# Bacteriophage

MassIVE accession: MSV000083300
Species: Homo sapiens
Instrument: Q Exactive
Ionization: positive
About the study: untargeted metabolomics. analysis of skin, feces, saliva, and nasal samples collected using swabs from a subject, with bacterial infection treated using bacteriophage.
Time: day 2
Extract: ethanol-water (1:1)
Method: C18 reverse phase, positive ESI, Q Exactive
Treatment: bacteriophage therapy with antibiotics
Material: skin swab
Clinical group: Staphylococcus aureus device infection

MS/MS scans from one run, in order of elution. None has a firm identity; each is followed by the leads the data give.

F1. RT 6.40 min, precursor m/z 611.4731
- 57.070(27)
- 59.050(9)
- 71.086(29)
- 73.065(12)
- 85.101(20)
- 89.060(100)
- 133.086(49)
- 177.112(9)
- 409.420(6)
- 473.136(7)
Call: Fragment formulas: 133.086 C6H13O3+, 89.060 C4H9O2+, 71.086 C5H11+. Tentatively CCCCCCCCCCCCCCOCCOCCOCCOCCOCCOCCOCCOCCOCCO or a related isomer (C32H66O10, [M+H]+). Likely class: Organooxygen compounds. Confidence 0.55.
Structure candidates for C32H66O10 [M+H]+, most likely first: CCCCCCCCCCCCCCOCCOCCOCCOCCOCCOCCOCCOCCOCCO: 55%; something else: 45%

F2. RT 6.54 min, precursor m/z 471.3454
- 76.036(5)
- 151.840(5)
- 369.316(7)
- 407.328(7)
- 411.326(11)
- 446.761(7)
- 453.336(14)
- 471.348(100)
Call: Precursor loses H2O to 453.336. Composition C30H47O4+; not identified further. A better scan would help confirm this. Confidence 0.97.
Structure candidates for C30H46O4 [M+H]+, most likely first: CC1OC(=O)CCC2C1(C)CCC1C2(C)CCC23C(=O)OC(CC4(C)CCC(C)(C)CC42)C13C: 14%; CC1(C)CCC2(C)CCC3(C)C(=CC4OC(=O)CC5(C)C(C(C)(C)C(=O)O)CCC3(C)C45)C2C1: 5%; CC(C)CCCC1(C)OC(=O)C23C(=O)C=C4C(CCC5C4(C)CCC(O)C5(C)C)C2(C)CCC13: 3%; something else: 78%

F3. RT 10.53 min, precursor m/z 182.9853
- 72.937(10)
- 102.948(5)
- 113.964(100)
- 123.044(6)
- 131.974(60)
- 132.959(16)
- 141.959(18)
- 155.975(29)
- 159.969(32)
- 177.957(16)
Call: Likely inorganic or metal-containing ion. Confidence 0.80.

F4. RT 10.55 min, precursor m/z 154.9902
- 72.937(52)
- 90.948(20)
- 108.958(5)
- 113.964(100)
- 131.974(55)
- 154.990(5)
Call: Likely inorganic or metal-containing ion. Confidence 0.80.

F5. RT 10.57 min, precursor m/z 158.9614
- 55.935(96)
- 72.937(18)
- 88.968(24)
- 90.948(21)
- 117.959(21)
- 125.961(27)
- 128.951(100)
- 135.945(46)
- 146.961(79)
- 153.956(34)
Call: Likely inorganic or metal-containing ion. Confidence 0.80.

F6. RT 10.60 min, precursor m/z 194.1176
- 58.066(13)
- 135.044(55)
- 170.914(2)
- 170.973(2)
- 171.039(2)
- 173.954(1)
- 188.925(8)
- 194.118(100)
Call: Precursor loses C3H9N to 135.044. Fragment formulas: 135.044 C8H7O2+, 58.066 C3H8N+. Tentatively (4-carboxyphenyl)methyl-trimethylazanium, C[N+](C)(C)Cc1ccc(C(=O)O)cc1 or a related isomer (C11H16NO2, [M]+). Confidence 0.52.
Structure candidates for C11H16NO2 [M]+, most likely first: (4-carboxyphenyl)methyl-trimethylazanium, C[N+](C)(C)Cc1ccc(C(=O)O)cc1: 34%; (3-carboxyphenyl)methyl-trimethylazanium, C[N+](C)(C)Cc1cccc(C(=O)O)c1: 6%; something else: 60%

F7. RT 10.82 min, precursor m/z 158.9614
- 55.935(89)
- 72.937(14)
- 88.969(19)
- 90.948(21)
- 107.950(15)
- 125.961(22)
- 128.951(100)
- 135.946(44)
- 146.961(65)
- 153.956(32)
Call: Likely inorganic or metal-containing ion. Confidence 0.80.
